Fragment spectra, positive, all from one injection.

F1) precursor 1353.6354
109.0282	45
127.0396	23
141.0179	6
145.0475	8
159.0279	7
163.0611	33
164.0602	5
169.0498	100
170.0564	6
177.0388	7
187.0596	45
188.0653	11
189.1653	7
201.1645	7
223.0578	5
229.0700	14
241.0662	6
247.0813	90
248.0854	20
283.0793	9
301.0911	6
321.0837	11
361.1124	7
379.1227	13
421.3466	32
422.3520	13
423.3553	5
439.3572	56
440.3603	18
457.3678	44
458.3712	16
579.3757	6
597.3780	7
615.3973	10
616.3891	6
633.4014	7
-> Ion formula probably C63H101O31+. Class: Organooxygen compounds. tR 4.3 min.
Annotated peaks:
  109.0282 C6H5O2+
  127.0396 C6H7O3+
  141.0179 C6H5O4+
  159.0279 C6H7O5+
  163.0611 C6H11O5+
  169.0498 C8H9O4+
  177.0388 C6H9O6+
  187.0596 C8H11O5+
  201.1645 C15H21+
  229.0700 C10H13O6+
  247.0813 C10H15O7+
  301.0911 C13H17O8+
  361.1124 C15H21O10+
  379.1227 C15H23O11+
  421.3466 C30H45O+
  439.3572 C30H47O2+
  457.3678 C30H49O3+

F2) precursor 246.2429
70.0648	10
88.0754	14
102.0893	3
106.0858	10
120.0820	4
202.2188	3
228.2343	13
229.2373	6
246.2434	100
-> Ion formula C14H32NO2+; adduct and structure open. This scan alone may not settle the call. tR 4.5 min.
Possible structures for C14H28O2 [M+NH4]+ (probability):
  Myristic acid, CCCCCCCCCCCCCC(=O)O (30%)
  not listed (70%)
Annotated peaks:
  70.0648 C4H8N+
  88.0754 C4H10NO+
  106.0858 C4H12NO2+
  246.2434 C14H32NO2+ (precursor)

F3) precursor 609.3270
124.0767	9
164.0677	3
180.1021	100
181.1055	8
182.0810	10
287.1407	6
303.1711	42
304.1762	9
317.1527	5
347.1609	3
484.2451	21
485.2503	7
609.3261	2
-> Likely formula C33H44N4O7 ([M+H]+, ion C33H45N4O7+). Class: Tetrapyrroles and derivatives. tR 4.5 min.
Possible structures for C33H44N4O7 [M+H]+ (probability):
  CCC1=C(C)C(Cc2[nH]c(Cc3[nH]c(CC4NC(=O)C(C)=C4CCO)c(C)c3CCC(=O)O)c(CCC(=O)O)c2C)NC1=O (30%)
  CC=C1C(=O)NC(Cc2[nH]c(Cc3[nH]c(=CC4NC(=O)C(C)C4CC)c(=CO)c3CCC(=O)O)c(CCC(=O)O)c2C)C1C (4%)
  CCC1C(=O)NC(Cc2[nH]c(Cc3[nH]c(C=C4NC(=O)C(C)C4CC)c(C)c3CCC(=O)O)c(CCC(=O)O)c2C)C1=CO (4%)
  not listed (62%)
Annotated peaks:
  124.0767 C7H10NO+
  180.1021 C10H14NO2+
  182.0810 C9H12NO3+
  303.1711 C17H23N2O3+
  317.1527 C22H21O2+
  484.2451 C26H34N3O6+
  609.3261 C33H45N4O7+ (precursor)

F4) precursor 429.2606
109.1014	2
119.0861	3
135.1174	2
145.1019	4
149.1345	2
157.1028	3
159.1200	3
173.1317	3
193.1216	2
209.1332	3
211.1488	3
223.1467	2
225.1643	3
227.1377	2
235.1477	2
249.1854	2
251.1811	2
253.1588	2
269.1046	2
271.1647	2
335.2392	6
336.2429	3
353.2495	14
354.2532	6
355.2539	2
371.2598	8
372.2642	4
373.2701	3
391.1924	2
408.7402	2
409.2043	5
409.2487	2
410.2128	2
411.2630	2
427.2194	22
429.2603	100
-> Ion formula C24H38NaO5+; adduct and structure open. tR 4.8 min.

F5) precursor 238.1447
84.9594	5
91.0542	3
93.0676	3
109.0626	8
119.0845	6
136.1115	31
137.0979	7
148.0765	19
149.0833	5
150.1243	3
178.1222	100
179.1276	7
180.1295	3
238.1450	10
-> Likely formula C13H19NO3 ([M+H]+, ion C13H20NO3+). tR 4.9 min.
Annotated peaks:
  136.1115 C9H14N+
  148.0765 C9H10NO+ (C4H10O2 lost)
  178.1222 C11H16NO+ (C2H4O2 lost)
  238.1450 C13H20NO3+ (precursor)

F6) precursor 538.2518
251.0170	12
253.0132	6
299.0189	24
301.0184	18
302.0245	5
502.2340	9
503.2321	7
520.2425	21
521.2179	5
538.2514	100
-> Ion formula probably C30H34F2N3O4+. This scan alone may not settle the call. tR 5.0 min.
Possible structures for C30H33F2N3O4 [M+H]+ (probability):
  CC(C)(O)c1ccc(CN2CCC(c3ccc4ncc(C5CCC(=O)NC5=O)cc4c3F)C(C)(O)C2)cc1F (23%)
  Cc1cccc(C(F)F)c1Oc1ccc(C(C)(C)O)cc1-c1cn(C)c(=O)c2[nH]c(C(=O)NC(C)(C)C)cc12 (5%)
  not listed (72%)
Annotated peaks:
  503.2321 C30H32FN2O4+ (H2FN lost)
  520.2425 C30H32F2N3O3+ (H2O lost)
  538.2514 C30H34F2N3O4+ (precursor)

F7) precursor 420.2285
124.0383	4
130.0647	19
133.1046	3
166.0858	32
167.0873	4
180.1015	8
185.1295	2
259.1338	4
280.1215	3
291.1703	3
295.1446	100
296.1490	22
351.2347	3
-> Ion formula probably C25H30N3O3+. tR 5.0 min.
Annotated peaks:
  130.0647 C9H8N+
  166.0858 C9H12NO2+
  180.1015 C10H14NO2+
  295.1446 C18H19N2O2+

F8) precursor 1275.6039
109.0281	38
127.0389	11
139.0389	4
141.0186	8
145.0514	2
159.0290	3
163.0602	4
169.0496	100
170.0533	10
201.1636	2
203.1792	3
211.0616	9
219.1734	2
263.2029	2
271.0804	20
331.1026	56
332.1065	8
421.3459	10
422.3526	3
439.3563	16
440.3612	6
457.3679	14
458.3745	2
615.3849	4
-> Likely Soyasaponin Af, CC(=O)OCC1OC(OC2C(O)COC(OC3C(O)C(C)(C)CC4C5=CCC6C7(C)CCC(OC8OC(C(=O)O)C(O)C(O)C8OC8OC(CO)C(O)C(O)C8O)C(C)(CO)C7CCC6(C)C5(C)CCC43C)C2O)C(OC(C)=O)C(OC(C)=O)C1OC(C)=O or a close isomer (C61H94O28, [M+H]+). Class: Organooxygen compounds. tR 5.1 min.
Possible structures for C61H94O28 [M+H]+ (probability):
  Soyasaponin Af, CC(=O)OCC1OC(OC2C(O)COC(OC3C(O)C(C)(C)CC4C5=CCC6C7(C)CCC(OC8OC(C(=O)O)C(O)C(O)C8OC8OC(CO)C(O)C(O)C8O)C(C)(CO)C7CCC6(C)C5(C)CCC43C)C2O)C(OC(C)=O)C(OC(C)=O)C1OC(C)=O (78%)
  not listed (22%)
Annotated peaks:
  109.0281 C6H5O2+
  127.0389 C6H7O3+
  141.0186 C6H5O4+
  163.0602 C6H11O5+
  169.0496 C8H9O4+
  271.0804 C12H15O7+
  331.1026 C14H19O9+
  421.3459 C30H45O+
  439.3563 C30H47O2+
  457.3679 C30H49O3+

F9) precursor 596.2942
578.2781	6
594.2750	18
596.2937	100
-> Ion formula probably C26H46NO14+. This scan alone may not settle the call. tR 5.1 min.

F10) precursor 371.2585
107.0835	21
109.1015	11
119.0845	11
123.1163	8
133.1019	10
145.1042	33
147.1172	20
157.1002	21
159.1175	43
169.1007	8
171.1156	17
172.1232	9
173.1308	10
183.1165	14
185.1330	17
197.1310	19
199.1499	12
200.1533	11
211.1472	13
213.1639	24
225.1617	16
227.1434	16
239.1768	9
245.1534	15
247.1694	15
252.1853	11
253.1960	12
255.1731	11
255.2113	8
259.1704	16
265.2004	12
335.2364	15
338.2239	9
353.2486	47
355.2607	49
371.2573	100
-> Ion formula C24H35O3+; adduct and structure open. tR 5.1 min.
Annotated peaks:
  109.1015 C8H13+
  123.1163 C9H15+
  133.1019 C10H13+
  147.1172 C11H15+
  159.1175 C12H15+
  169.1007 C13H13+
  183.1165 C14H15+
  185.1330 C14H17+
  211.1472 C16H19+
  213.1639 C16H21+
  227.1434 C16H19O+
  245.1534 C16H21O2+
  247.1694 C16H23O2+
  253.1960 C19H25+
  255.2113 C19H27+
  259.1704 C17H23O2+
  335.2364 C24H31O+ (2 H2O lost)
  338.2239 C23H30O2+•
  353.2486 C24H33O2+ (H2O lost)
  371.2573 C24H35O3+ (precursor)

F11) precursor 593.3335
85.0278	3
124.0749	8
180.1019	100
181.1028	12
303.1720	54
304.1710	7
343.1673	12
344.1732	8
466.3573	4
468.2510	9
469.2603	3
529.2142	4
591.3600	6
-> [M+H]+ of C33H44N4O6; best candidate, uncertain: Urobilinogen, CCC1=C(C)C(Cc2[nH]c(Cc3[nH]c(CC4NC(=O)C(C)=C4CC)c(C)c3CCC(=O)O)c(CCC(=O)O)c2C)NC1=O. Class: Tetrapyrroles and derivatives. tR 5.3 min.
Possible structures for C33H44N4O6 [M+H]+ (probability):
  Urobilinogen, CCC1=C(C)C(Cc2[nH]c(Cc3[nH]c(CC4NC(=O)C(C)=C4CC)c(C)c3CCC(=O)O)c(CCC(=O)O)c2C)NC1=O (69%)
  CCC1=C(C)C(Cc2[nH]c(Cc3[nH]c(CC4NC(=O)C(CC)=C4C)c(C)c3CCC(=O)O)c(CCC(=O)O)c2C)NC1=O (6%)
  not listed (25%)
Annotated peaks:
  124.0749 C7H10NO+
  180.1019 C10H14NO2+
  303.1720 C20H21N3+•
  343.1673 C22H21N3O+•

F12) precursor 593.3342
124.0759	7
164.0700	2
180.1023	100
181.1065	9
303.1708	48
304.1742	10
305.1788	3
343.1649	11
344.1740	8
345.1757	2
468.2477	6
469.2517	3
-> [M+H]+ of C33H44N4O6; best candidate, uncertain: Urobilinogen, CCC1=C(C)C(Cc2[nH]c(Cc3[nH]c(CC4NC(=O)C(C)=C4CC)c(C)c3CCC(=O)O)c(CCC(=O)O)c2C)NC1=O. Class: Tetrapyrroles and derivatives. tR 5.3 min.
Possible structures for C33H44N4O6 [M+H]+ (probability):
  Urobilinogen, CCC1=C(C)C(Cc2[nH]c(Cc3[nH]c(CC4NC(=O)C(C)=C4CC)c(C)c3CCC(=O)O)c(CCC(=O)O)c2C)NC1=O (69%)
  CCC1=C(C)C(Cc2[nH]c(Cc3[nH]c(CC4NC(=O)C(CC)=C4C)c(C)c3CCC(=O)O)c(CCC(=O)O)c2C)NC1=O (6%)
  not listed (25%)
Annotated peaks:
  124.0759 C7H10NO+
  180.1023 C10H14NO2+
  303.1708 C17H23N2O3+
  343.1649 C19H23N2O4+
  468.2477 C26H34N3O5+

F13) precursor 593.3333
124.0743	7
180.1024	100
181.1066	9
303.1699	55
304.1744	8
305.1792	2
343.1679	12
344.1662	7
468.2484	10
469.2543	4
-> [M+H]+ of C33H44N4O6; best candidate, uncertain: Urobilinogen, CCC1=C(C)C(Cc2[nH]c(Cc3[nH]c(CC4NC(=O)C(C)=C4CC)c(C)c3CCC(=O)O)c(CCC(=O)O)c2C)NC1=O. tR 5.4 min.
Possible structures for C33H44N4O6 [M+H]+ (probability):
  Urobilinogen, CCC1=C(C)C(Cc2[nH]c(Cc3[nH]c(CC4NC(=O)C(C)=C4CC)c(C)c3CCC(=O)O)c(CCC(=O)O)c2C)NC1=O (69%)
  CCC1=C(C)C(Cc2[nH]c(Cc3[nH]c(CC4NC(=O)C(CC)=C4C)c(C)c3CCC(=O)O)c(CCC(=O)O)c2C)NC1=O (6%)
  not listed (25%)
Annotated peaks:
  180.1024 C10H14NO2+
  303.1699 C17H23N2O3+
  468.2484 C26H34N3O5+

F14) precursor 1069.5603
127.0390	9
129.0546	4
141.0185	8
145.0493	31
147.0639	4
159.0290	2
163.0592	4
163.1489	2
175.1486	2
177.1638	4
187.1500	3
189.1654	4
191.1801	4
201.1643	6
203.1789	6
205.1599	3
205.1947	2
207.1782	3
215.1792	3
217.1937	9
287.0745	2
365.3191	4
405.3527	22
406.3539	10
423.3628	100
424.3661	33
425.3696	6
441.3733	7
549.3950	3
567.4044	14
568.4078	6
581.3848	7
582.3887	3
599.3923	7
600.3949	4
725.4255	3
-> Likely Soyasaponin bg, CC1=C(O)C(=O)CC(OC2CC(C)(C)CC3C4=CCC5C6(C)CCC(OC7OC(C(=O)O)C(O)C(O)C7OC7OC(CO)C(O)C(O)C7OC7OC(C)C(O)C(O)C7O)C(C)(CO)C6CCC5(C)C4(C)CCC23C)O1 or a close isomer (C54H84O21, [M+H]+). tR 5.6 min.
Possible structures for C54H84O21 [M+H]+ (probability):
  Soyasaponin bg, CC1=C(O)C(=O)CC(OC2CC(C)(C)CC3C4=CCC5C6(C)CCC(OC7OC(C(=O)O)C(O)C(O)C7OC7OC(CO)C(O)C(O)C7OC7OC(C)C(O)C(O)C7O)C(C)(CO)C6CCC5(C)C4(C)CCC23C)O1 (72%)
  not listed (28%)
Annotated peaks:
  127.0390 C6H7O3+
  129.0546 C6H9O3+
  141.0185 C6H5O4+
  145.0493 C6H9O4+
  201.1643 C15H21+
  203.1789 C15H23+
  365.3191 C27H41+
  405.3527 C30H45+
  423.3628 C30H47O+
  441.3733 C30H49O2+
  599.3923 C36H55O7+

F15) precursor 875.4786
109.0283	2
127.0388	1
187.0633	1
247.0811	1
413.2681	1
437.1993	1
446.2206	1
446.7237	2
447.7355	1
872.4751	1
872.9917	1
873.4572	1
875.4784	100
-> Ion formula C45H72NaO15+; adduct and structure open. This ion alone may not settle the call. tR 5.8 min.

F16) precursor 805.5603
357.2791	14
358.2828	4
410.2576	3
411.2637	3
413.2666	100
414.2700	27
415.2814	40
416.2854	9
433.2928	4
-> Tentatively CC(CCC(=O)O)C1CCC2C3C(O)CC4CC(OC(=O)CCC(C)C5CCC6C7C(O)CC8CC(O)CCC8(C)C7CC(O)C56C)CCC4(C)C3CCC12C or a related isomer (C48H78O8, [M+Na]+). This ion alone may not settle the call. tR 6.0 min.
Annotated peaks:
  357.2791 C24H37O2+
  413.2666 C24H38NaO4+
  415.2814 C24H40NaO4+
  433.2928 C24H42NaO5+

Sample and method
Species: Acinonyx jubatus
Instrument: maXis
Material: feces
Health: healthy
Dataset: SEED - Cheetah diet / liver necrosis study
